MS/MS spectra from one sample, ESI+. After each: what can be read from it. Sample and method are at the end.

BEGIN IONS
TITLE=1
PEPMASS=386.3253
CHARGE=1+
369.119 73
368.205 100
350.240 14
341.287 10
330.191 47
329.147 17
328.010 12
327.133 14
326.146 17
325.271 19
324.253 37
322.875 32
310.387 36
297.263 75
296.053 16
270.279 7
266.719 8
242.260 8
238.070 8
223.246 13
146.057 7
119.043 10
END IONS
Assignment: Best ion formula, uncertain: C22H44NO4+. Much of the strong signal is not assigned to this ion. Elutes at 592 s.

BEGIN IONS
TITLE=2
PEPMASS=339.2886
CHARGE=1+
339.289 100 precursor
283.169 12
265.253 16 C18H33O+ loss of C3H6O2
247.242 9 C18H31+ loss of C3H8O3
177.164 2 C13H21+ loss of C8H18O3
163.148 3 C12H19+ loss of C9H20O3
151.148 2 C11H19+ loss of C10H20O3
149.133 6 C11H17+ loss of C10H22O3
139.112 3 C9H15O+
137.133 2 C10H17+
135.117 9 C10H15+
125.096 2 C8H13O+
123.117 4 C9H15+
121.101 9 C9H13+
111.117 5 C8H15+
111.080 2 C7H11O+
109.101 9 C8H13+
107.086 3 C8H11+
97.101 9 C7H13+
97.065 2 C6H9O+
95.085 11 C7H11+
93.070 2 C7H9+
END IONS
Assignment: Tentatively the lipid MG 18:1 (C21H40O4, [M+H-H2O]+). Elutes at 592 s.

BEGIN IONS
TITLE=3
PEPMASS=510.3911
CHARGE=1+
510.392 72 precursor
184.073 22 C5H15NO4P+
125.000 4 C2H6O4P+
104.107 100 C5H14NO+
END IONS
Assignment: Probably LPC O-18:0, C26H56NO6P, as [M+H]+. Elutes at 597 s.

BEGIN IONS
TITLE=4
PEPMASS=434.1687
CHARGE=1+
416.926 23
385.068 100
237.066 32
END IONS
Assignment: Best ion formula, uncertain: C22H26F2N3O2S+. This scan alone may not settle the call. Much of the strong signal is not assigned to this ion. Elutes at 598 s.

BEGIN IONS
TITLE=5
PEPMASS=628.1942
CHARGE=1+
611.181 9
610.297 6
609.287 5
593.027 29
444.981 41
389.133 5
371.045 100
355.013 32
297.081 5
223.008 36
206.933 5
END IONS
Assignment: Reads as siloxane background ion. This scan alone may not settle the call. Elutes at 603 s.

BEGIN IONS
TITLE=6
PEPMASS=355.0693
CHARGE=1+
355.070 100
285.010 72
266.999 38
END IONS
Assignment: Reads as siloxane background ion. Elutes at 608 s.

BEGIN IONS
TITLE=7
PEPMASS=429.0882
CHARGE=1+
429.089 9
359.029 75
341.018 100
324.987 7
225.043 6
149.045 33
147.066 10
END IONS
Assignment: Reads as siloxane background ion. Elutes at 610 s.

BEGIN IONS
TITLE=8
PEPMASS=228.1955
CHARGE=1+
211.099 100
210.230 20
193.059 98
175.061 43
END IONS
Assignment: Best ion formula, uncertain: C13H26NO2+. This scan alone may not settle the call. Much of the strong signal is not assigned to this ion. Elutes at 613 s.

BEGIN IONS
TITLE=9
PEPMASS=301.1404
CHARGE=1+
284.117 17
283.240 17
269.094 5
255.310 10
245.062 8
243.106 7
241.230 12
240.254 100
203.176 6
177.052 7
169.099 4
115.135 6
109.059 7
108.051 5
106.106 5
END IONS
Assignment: Best ion formula, uncertain: C16H22NaO4+. This scan alone may not settle the call. Elutes at 614 s.

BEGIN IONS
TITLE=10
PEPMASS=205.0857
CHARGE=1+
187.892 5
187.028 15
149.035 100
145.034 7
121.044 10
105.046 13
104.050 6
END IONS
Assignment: Best ion formula, uncertain: C12H13O3+. This scan alone may not settle the call. Much of the strong signal is not assigned to this ion. Elutes at 619 s.

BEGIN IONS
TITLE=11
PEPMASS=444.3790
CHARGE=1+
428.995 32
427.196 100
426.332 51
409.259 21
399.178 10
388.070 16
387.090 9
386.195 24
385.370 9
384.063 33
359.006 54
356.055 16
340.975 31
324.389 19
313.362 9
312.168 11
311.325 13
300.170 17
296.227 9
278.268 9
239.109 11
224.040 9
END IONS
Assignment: Reads as siloxane background ion. This scan alone may not settle the call. Elutes at 622 s.

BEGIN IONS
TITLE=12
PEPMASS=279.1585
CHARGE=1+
149.023 100 C8H5O3+ loss of C8H18O
END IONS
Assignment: [M+H]+ of C16H22O4; a weak lead is Dibutyl phthalate, CCCCOC(=O)c1ccccc1C(=O)OCCCC or something close to it. Elutes at 626 s.
Chance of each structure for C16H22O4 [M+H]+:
- Dibutyl phthalate, CCCCOC(=O)c1ccccc1C(=O)OCCCC: 0.52
- Diisobutyl phthalate, CC(C)COC(=O)c1ccccc1C(=O)OCC(C)C: 0.07
- MEHP, CCCCC(CC)COC(=O)c1ccccc1C(=O)O: 0.05
- none of these: 0.36

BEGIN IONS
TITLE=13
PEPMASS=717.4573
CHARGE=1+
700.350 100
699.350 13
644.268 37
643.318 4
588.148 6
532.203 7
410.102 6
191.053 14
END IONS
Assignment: Best ion formula, uncertain: C42H61N4O6+. This scan alone may not settle the call. Much of the strong signal is not assigned to this ion. Elutes at 627 s.

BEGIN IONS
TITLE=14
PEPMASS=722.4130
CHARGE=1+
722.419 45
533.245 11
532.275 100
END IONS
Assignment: Best ion formula, uncertain: C42H57N3NaO6+. This scan alone may not settle the call. Elutes at 630 s.

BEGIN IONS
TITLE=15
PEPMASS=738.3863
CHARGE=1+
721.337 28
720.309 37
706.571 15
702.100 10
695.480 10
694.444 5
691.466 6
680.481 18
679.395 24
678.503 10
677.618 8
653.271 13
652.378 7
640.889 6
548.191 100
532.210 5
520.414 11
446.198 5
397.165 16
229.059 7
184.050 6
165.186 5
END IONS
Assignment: Best ion formula, uncertain: C42H57KN3O6+. Another ion of the same compound would help confirm this. Elutes at 634 s.

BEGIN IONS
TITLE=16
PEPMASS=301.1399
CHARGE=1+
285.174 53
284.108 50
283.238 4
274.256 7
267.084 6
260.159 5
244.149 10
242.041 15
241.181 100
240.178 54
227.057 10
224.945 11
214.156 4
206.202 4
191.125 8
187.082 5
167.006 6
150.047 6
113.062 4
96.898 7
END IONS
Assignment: Best ion formula, uncertain: C16H22NaO4+. This scan alone may not settle the call. Elutes at 641 s.

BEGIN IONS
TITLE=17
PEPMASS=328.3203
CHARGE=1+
328.321 100 precursor
311.294 87 C20H39O2+ loss of NH3
310.310 27 C20H40NO+ loss of H2O
267.268 6 C18H35O+ loss of C2H7NO
215.070 5
123.117 5 C9H15+
109.101 8 C8H13+
97.101 6 C7H13+
95.085 10 C7H11+
END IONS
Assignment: Likely NAE 18:0, CCCCCCCCCCCCCCCCCC(=O)NCCO or a close isomer (C20H41NO2, [M+H]+). Class: Organonitrogen compounds. Elutes at 645 s.
Chance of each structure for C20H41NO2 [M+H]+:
- NAE 18:0, CCCCCCCCCCCCCCCCCC(=O)NCCO: 0.70
- none of these: 0.30

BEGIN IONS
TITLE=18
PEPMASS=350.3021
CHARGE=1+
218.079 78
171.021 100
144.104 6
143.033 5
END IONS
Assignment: The ion is C20H41NNaO2+. Another ion of the same compound would help confirm this. Elutes at 646 s.

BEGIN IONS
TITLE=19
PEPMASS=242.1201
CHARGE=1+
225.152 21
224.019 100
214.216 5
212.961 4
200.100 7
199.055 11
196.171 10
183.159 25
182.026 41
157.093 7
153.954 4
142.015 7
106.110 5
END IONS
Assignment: Best ion formula, uncertain: C12H20NO2S+. This scan alone may not settle the call. Much of the strong signal is not assigned to this ion. Elutes at 648 s.

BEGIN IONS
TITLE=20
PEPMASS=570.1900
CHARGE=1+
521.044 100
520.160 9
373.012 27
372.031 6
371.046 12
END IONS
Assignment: Best ion formula, uncertain: C28H32N3O8S+. Much of the strong signal is not assigned to this ion. Elutes at 661 s.

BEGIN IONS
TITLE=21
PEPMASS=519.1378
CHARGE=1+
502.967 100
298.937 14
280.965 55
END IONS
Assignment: Reads as siloxane background ion. This scan alone may not settle the call. Elutes at 661 s.

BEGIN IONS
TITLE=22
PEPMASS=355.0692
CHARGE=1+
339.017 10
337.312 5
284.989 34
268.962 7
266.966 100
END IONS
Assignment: Reads as siloxane background ion. This scan alone may not settle the call. Elutes at 664 s.

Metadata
Mass spectrometer: LTQ Velos ETD
Sample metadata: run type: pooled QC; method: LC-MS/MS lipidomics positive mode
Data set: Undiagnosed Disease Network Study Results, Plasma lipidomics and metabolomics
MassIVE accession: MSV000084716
